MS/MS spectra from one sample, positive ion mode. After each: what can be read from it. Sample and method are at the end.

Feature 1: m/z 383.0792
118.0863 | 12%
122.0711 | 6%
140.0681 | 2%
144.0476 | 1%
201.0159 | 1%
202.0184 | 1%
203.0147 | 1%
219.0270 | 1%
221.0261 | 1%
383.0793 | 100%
Mass differences fit C6H10O5 to 221.0261. Small ions: 118.0863 C5H12NO2+. RT = 0.3 min

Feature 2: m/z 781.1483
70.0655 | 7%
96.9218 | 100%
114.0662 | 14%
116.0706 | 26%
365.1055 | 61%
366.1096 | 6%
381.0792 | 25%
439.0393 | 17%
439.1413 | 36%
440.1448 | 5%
Small ions: 116.0706 C5H10NO2+, 70.0655 C4H8N+. RT = 0.3 min

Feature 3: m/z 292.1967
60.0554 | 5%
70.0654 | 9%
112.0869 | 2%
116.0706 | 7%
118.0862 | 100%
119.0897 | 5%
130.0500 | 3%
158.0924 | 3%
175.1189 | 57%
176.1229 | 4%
Small ions: 70.0654 C4H8N+. RT = 0.3 min

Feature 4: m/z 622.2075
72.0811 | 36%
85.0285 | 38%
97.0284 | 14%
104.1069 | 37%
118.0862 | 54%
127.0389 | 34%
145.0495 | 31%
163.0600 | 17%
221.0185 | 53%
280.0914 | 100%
Small ions: 118.0862 C5H12NO2+, 104.1069 C5H14NO+, 85.0285 C4H5O2+, 72.0811 C4H10N+. RT = 0.3 min

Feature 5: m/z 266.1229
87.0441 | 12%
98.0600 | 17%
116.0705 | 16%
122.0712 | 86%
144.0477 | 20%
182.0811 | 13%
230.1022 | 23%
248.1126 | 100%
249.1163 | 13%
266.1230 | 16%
Tentatively 1-[(3-carboxypropyl)amino]-1-deoxy-fructofuranose, O=C(O)CCCNCC1(O)OC(CO)C(O)C1O or a related isomer (C10H19NO7, [M+H]+). Likely class: Carboxylic acids and derivatives. RT = 0.3 min.
Chance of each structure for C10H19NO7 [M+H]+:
  0.37 1-[(3-carboxypropyl)amino]-1-deoxy-fructofuranose, O=C(O)CCCNCC1(O)OC(CO)C(O)C1O
  0.03 O=C(O)CCCNCC1(O)OCC(O)C(O)C1O
  0.60 none of these

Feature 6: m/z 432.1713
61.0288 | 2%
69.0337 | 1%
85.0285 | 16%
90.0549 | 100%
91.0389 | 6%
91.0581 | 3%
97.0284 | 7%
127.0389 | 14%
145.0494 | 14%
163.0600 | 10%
Fragment formulas: 145.0494 C6H9O4+, 85.0285 C4H5O2+. Ion formula probably C15H30NO13+. RT = 0.3 min

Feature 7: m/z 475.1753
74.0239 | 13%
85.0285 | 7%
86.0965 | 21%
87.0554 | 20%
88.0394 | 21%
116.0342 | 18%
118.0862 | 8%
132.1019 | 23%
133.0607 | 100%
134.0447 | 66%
Small ions: 118.0862 C5H12NO2+, 116.0342 C4H6NO3+, 88.0394 C3H6NO2+, 87.0554 C3H7N2O+, 86.0965 C5H12N+, 85.0285 C4H5O2+, 74.0239 C2H4NO2+. RT = 0.3 min

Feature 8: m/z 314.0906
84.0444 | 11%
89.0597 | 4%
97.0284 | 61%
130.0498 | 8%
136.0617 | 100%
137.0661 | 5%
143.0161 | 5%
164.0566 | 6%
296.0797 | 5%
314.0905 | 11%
Fragments: 136.0617 C5H6N5+, 130.0498 C5H8NO3+, 97.0284 C5H5O2+, 84.0444 C4H6NO+. Likely 5'-Deoxy-5'-(methylsulfinyl)adenosine, C[S+]([O-])CC1OC(n2cnc3c(N)ncnc32)C(O)C1O (C11H15N5O4S, [M+H]+). RT = 0.4 min.
Chance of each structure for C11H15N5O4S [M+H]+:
  0.70 5'-Deoxy-5'-(methylsulfinyl)adenosine, C[S+]([O-])CC1OC(n2cnc3c(N)ncnc32)C(O)C1O
  0.30 none of these

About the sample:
Organism or sample type: Mus musculus
Acquired on: Q Exactive
Study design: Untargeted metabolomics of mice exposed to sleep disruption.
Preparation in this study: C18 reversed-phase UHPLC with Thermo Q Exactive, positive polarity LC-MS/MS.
Strain: C57BL/6N
Method: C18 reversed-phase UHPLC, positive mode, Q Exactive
Treatment: sleep disruption (group not specified)
Data set: ONR MouseStudy
Accession: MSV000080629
